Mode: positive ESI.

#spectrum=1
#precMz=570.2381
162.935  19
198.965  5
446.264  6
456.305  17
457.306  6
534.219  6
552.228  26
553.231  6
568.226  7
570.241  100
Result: Candidate ion formulas, none certain: C22H47NNaO8P2S+ (71% of fragment height). Mass differences fit H2O to 552.228, 2 H2O to 534.219. RT 321 s.

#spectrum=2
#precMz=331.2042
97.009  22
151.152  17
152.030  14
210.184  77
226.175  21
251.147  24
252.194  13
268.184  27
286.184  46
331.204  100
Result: The ion is C16H31N2O3S+. A better scan would help confirm this. RT 318 s.
Peak assignments: m/z 331.204 C16H31N2O3S+ precursor; m/z 286.184 C15H28NO2S+ loss of CH3NO; m/z 252.194 C15H26NO2+ loss of CH5NOS; m/z 251.147 C15H23OS+ loss of CH8N2O2; m/z 210.184 C13H24NO+

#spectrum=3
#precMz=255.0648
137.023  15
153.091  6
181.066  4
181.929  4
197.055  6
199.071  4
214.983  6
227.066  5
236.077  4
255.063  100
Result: Best ion formula, uncertain: C15H11O4+. RT 309 s.

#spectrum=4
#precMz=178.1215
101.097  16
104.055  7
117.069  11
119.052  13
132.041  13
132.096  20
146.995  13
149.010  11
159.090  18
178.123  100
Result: The ion is C11H16NO+. A better scan would help confirm this. RT 307 s.

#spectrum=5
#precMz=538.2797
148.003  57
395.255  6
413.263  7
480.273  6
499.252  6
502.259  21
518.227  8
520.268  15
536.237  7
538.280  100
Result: Ion C26H45NNaO7S+, likely [M+Na]+ of C26H45NO7S; structure open. RT 323 s.
Candidates for C26H45NO7S [M+Na]+, with the chance of each: taurohyocholic acid, CC(CCC(=O)NCCS(=O)(=O)O)C1CCC2C3C(O)C(O)C4CC(O)CCC4(C)C3CCC12C: 0.30; CC(CCC(=O)NCCS(=O)(=O)O)C1CCC2C3C(O)CC4CC(O)CCC4(C)C3C(O)CC12C: 0.04; CC(CCC(=O)NCCS(=O)(=O)O)C1CCC2C3CC(O)C4CC(O)CCC4(C)C3CC(O)C12C: 0.04; other: 0.62
Peak assignments: m/z 538.280 C26H45NNaO7S+ precursor; m/z 520.268 C26H43NNaO6S+ loss of H2O; m/z 413.263 C24H38NaO4+

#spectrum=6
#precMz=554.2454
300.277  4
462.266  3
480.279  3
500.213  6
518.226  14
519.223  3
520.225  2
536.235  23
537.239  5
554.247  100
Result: Mass differences fit H2O to 536.235, 2 H2O to 518.226, 3 H2O to 500.213. RT 325 s.

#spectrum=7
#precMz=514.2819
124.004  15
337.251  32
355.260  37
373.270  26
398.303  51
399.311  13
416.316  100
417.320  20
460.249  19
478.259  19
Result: Ion C26H44NO7S+, likely [M+H]+ of C26H43NO7S; structure open. RT 319 s.
Peak assignments: m/z 478.259 C26H40NO5S+ loss of 2 H2O; m/z 460.249 C26H38NO4S+ loss of 3 H2O; m/z 416.316 C26H42NO3+ loss of H2O4S; m/z 399.311 C23H43O5+; m/z 373.270 C24H37O3+; m/z 355.260 C24H35O2+; m/z 337.251 C24H33O+

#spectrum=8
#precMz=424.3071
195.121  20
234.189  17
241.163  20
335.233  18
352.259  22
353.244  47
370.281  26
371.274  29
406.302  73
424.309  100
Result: Best ion formula, uncertain: C24H42NO5+. RT 312 s.

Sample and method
Species: Mus musculus
Instrument: maXis
Title: CalTech murine model autism study
MassIVE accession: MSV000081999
